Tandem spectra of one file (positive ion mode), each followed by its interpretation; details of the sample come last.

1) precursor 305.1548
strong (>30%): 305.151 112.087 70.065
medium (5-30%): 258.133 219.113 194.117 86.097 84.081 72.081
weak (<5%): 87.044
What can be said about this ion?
Fragments with one fitting formula: 86.097 C5H12N+, 84.081 C5H10N+, 72.081 C4H10N+, 70.065 C4H8N+. No confident formula. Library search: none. RT = 112 s

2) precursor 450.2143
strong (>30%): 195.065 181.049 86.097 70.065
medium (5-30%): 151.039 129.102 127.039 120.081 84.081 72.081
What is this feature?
Fragments with one fitting formula: 120.081 C8H10N+, 86.097 C5H12N+, 84.081 C5H10N+, 72.081 C4H10N+, 70.065 C4H8N+. No confident formula. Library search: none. RT = 112 s

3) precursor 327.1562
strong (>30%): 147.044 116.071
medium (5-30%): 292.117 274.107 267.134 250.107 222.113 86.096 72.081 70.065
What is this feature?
Fragments with one fitting formula: 116.071 C5H10NO2+, 86.096 C5H12N+, 72.081 C4H10N+, 70.065 C4H8N+. No confident formula. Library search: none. RT = 114 s

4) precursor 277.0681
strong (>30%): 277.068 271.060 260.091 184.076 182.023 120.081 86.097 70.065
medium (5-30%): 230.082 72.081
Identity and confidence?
Fragments with one fitting formula: 86.097 C5H12N+, 72.081 C4H10N+, 70.065 C4H8N+. No confident formula. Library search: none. RT = 115 s

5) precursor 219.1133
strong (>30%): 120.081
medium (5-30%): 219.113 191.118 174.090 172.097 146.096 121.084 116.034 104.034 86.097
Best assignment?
Precursor loses CO to 191.118. Fragments: 191.118 C11H15N2O+, 146.096 C10H12N+, 120.081 C8H10N+. Best ion formula, uncertain: C12H15N2O2+. Class: Carboxylic acids and derivatives. RT = 116 s.
Ranked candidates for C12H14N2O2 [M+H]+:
- 0.29 Cyclo(L-Phe-Ala), CC1NC(=O)C(Cc2ccccc2)NC1=O
- 0.71 not listed

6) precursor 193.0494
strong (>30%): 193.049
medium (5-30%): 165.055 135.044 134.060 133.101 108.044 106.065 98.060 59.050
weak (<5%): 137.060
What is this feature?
Precursor loses CO to 165.055. Ion formula C10H9O4+; adduct and structure open. RT = 117 s

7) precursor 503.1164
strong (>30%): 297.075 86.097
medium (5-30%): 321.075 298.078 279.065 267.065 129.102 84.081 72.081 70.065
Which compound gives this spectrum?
Fragments with one fitting formula: 86.097 C5H12N+, 84.081 C5H10N+, 72.081 C4H10N+, 70.065 C4H8N+. Candidate ion formulas, none certain: C16H27N2O14S+, score 0.14; C18H24N4O11P+, score 0.13. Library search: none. RT = 122 s

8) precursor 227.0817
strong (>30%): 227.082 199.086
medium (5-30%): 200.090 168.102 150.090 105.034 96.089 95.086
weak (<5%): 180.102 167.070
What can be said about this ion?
Precursor loses CO to 199.086. Peaks explained: 199.086 C12H11N2O+, 105.034 C7H5O+. Likely formula C13H10N2O2 ([M+H]+, ion C13H11N2O2+). RT = 124 s

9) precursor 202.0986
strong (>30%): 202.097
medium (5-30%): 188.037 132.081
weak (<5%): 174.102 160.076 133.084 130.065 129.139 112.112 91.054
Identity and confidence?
Best ion formula, uncertain: C11H12N3O+. This spectrum alone may not be enough to confirm it. RT = 124 s

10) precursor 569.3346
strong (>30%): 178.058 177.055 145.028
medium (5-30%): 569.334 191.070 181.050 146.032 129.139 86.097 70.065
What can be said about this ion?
Likely formula C31H44N4O6 ([M+H]+, ion C31H45N4O6+). RT = 134 s.
Ranked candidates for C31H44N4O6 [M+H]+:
- 0.06 COc1cc(C=CC(=O)N(CCCN)CCCCNCCCNC(=O)C=Cc2ccc(OC)c(OC)c2)ccc1O (in silico)
- 0.05 COc1cc(C=CC(=O)N(CCCN)CCCCN(CCCN)C(=O)C=Cc2ccc(OC)c(OC)c2)ccc1O (in silico)
- 0.89 not listed

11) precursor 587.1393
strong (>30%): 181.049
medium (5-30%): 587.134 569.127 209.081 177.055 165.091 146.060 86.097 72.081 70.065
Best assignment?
Fragments with one fitting formula: 86.097 C5H12N+, 72.081 C4H10N+, 70.065 C4H8N+. Candidate ion formulas, none certain: C29H23N4O10+, score 0.10. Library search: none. RT = 136 s

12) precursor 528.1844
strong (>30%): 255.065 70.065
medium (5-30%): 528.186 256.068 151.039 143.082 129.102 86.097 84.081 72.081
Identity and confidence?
Fragments with one fitting formula: 143.082 C6H11N2O2+, 86.097 C5H12N+, 84.081 C5H10N+, 72.081 C4H10N+, 70.065 C4H8N+. No confident formula. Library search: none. RT = 136 s

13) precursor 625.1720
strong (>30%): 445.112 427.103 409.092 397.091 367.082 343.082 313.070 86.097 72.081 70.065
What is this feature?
Fragments with one fitting formula: 86.097 C5H12N+, 72.081 C4H10N+, 70.065 C4H8N+. Candidate ion formulas, none certain: C23H33N2O18+, score 0.23. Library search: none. RT = 137 s

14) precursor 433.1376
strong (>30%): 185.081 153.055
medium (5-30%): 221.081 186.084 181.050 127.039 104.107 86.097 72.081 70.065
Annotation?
Fragments with one fitting formula: 104.107 C5H14NO+, 86.097 C5H12N+, 72.081 C4H10N+, 70.065 C4H8N+. No confident formula. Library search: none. RT = 137 s

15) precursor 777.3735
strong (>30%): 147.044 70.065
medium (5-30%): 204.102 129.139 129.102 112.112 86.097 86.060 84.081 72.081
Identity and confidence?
Fragments with one fitting formula: 129.139 C7H17N2+, 112.112 C7H14N+, 86.097 C5H12N+, 86.060 C4H8NO+, 84.081 C5H10N+, 72.081 C4H10N+, 70.065 C4H8N+. No confident formula. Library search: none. RT = 140 s

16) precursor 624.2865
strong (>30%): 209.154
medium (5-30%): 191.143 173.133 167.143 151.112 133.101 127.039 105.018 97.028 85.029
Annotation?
Main product ions: 209.154 C13H21O2+, 133.101 C10H13+. Tentatively CC(CCC1C(CO)=CC(=O)CC1(C)C)OC1OC(COC(=O)CC(=O)O)C(O)C(O)C1OC1OCC(O)(CO)C1O or a related isomer (C27H42O15, [M+NH4]+). RT = 141 s.
Ranked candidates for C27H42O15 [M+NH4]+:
- 0.23 CC(CCC1C(CO)=CC(=O)CC1(C)C)OC1OC(COC(=O)CC(=O)O)C(O)C(O)C1OC1OCC(O)(CO)C1O
- 0.77 not listed

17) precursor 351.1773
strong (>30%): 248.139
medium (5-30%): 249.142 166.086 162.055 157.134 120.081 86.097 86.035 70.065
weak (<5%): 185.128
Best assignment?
Fragments with one fitting formula: 157.134 C8H17N2O+, 120.081 C8H10N+, 86.097 C5H12N+, 70.065 C4H8N+. Candidate ion formulas, none certain: C15H23N6O4+, score 0.34. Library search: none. RT = 142 s

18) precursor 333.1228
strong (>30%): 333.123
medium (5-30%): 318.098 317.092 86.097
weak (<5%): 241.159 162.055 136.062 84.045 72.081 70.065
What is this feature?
Best ion formula, uncertain: C20H17N2O3+. RT = 144 s

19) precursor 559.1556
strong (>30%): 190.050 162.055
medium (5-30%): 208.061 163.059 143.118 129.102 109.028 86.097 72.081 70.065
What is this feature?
Fragments with one fitting formula: 86.097 C5H12N+, 72.081 C4H10N+, 70.065 C4H8N+. Candidate ion formulas, none certain: C18H33N4O12P2+, score 0.10. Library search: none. RT = 151 s

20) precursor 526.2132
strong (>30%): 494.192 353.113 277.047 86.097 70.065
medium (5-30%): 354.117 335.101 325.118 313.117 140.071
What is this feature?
Assigned ions: 494.192 C26H28N3O7+, 353.113 C19H17N2O5+, 325.118 C18H17N2O4+, 277.047 C12H9N2O6+, 86.097 C5H12N+, 70.065 C4H8N+. Best ion formula, uncertain: C27H32N3O8+. RT = 151 s

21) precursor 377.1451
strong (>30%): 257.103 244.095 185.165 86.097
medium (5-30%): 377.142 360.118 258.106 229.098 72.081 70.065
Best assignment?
Precursor loses NH3 to 360.118. [M+H]+ of C17H20N4O6; best candidate, uncertain: Riboflavin, Cc1cc2nc3c(=O)[nH]c(=O)nc-3n(CC(O)C(O)C(O)CO)c2cc1C. Class: Pteridines and derivatives. RT = 152 s.
Ranked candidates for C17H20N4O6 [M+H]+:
- 0.69 Riboflavin, Cc1cc2nc3c(=O)[nH]c(=O)nc-3n(CC(O)C(O)C(O)CO)c2cc1C
- 0.04 Cc1cc(CC(O)C(O)C(O)CO)c2nc3[nH]c(=O)[nH]c(=O)c3nc2c1C
- 0.27 not listed

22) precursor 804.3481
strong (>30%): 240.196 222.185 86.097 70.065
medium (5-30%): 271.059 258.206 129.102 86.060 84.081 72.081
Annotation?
Fragments with one fitting formula: 86.097 C5H12N+, 86.060 C4H8NO+, 84.081 C5H10N+, 72.081 C4H10N+, 70.065 C4H8N+. No confident formula. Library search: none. RT = 154 s

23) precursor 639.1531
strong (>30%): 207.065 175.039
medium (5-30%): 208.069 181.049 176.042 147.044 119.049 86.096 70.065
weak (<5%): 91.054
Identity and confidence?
Fragments with one fitting formula: 86.096 C5H12N+, 70.065 C4H8N+. No confident formula. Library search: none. RT = 157 s

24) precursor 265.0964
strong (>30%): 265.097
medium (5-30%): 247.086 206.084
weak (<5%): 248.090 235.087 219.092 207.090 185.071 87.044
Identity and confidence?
Precursor loses H2O to 247.086, CH2O to 235.087, CH2O2 to 219.092. [M+H]+ of C16H12N2O2, probably Perlolyrine, OCc1ccc(-c2nccc3c2[nH]c2ccccc23)o1. RT = 158 s.
Ranked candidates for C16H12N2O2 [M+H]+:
- 0.73 Perlolyrine, OCc1ccc(-c2nccc3c2[nH]c2ccccc23)o1
- 0.27 not listed

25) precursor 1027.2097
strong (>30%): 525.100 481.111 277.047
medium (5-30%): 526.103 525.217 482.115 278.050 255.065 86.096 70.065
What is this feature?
Fragments with one fitting formula: 86.096 C5H12N+, 70.065 C4H8N+. No confident formula. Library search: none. RT = 159 s

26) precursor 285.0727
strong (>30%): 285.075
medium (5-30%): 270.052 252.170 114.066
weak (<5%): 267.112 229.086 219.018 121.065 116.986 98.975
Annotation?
No confident formula. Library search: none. RT = 160 s

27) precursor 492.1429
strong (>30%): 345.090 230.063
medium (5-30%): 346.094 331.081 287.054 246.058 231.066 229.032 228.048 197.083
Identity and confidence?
Candidate ion formulas, none certain: C22H26N3O8S+, score 0.09. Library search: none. RT = 161 s

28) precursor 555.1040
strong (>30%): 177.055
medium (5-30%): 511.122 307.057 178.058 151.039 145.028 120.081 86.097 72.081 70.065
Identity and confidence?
Fragments with one fitting formula: 120.081 C8H10N+, 86.097 C5H12N+, 72.081 C4H10N+, 70.065 C4H8N+. No confident formula. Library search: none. RT = 162 s

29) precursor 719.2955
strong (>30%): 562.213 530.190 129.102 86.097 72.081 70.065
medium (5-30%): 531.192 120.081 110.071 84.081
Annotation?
Fragments with one fitting formula: 120.081 C8H10N+, 86.097 C5H12N+, 84.081 C5H10N+, 72.081 C4H10N+, 70.065 C4H8N+. No confident formula. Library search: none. RT = 162 s

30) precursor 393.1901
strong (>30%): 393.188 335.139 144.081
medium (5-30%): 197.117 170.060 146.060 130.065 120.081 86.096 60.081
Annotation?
Fragments with one fitting formula: 144.081 C10H10N+, 130.065 C9H8N+, 120.081 C8H10N+, 86.096 C5H12N+, 60.081 C3H10N+. No confident formula. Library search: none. RT = 163 s

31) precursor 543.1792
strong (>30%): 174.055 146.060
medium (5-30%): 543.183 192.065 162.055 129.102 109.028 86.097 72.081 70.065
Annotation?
Fragments with one fitting formula: 86.097 C5H12N+, 72.081 C4H10N+, 70.065 C4H8N+. No confident formula. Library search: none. RT = 164 s

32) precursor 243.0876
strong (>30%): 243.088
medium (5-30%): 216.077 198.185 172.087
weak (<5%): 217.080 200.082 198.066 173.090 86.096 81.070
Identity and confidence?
Precursor loses HCN to 216.077, HNCO to 200.082. Assigned ions: 216.077 C11H10N3O2+, 172.087 C10H10N3+. [M+H]+ of C12H10N4O2, probably lumichrome, Cc1cc2nc3[nH]c(=O)[nH]c(=O)c3nc2cc1C. Class: Pteridines and derivatives. RT = 165 s.
Ranked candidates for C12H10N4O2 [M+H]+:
- 0.88 lumichrome, Cc1cc2nc3[nH]c(=O)[nH]c(=O)c3nc2cc1C
- 0.12 not listed

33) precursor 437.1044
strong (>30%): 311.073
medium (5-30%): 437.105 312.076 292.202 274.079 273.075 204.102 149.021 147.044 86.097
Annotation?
Fragments with one fitting formula: 86.097 C5H12N+. Candidate ion formulas, none certain: C16H25N2O8S2+, score 0.11. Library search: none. RT = 165 s

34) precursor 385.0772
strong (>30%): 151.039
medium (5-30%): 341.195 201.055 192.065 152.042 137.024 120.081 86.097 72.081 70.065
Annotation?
Fragments with one fitting formula: 120.081 C8H10N+, 86.097 C5H12N+, 72.081 C4H10N+, 70.065 C4H8N+. Candidate ion formulas, none certain: C20H18ClN2O2S+, score 0.20. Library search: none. RT = 165 s

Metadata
Organism or sample type: Mus musculus
Acquired on: Q Exactive
Preparation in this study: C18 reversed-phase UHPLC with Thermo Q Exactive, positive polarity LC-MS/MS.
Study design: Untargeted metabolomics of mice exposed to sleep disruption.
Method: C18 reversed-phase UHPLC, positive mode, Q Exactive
Treatment: sleep disruption (group not specified)
Strain: C57BL/6N
Data set: ONR MouseStudy
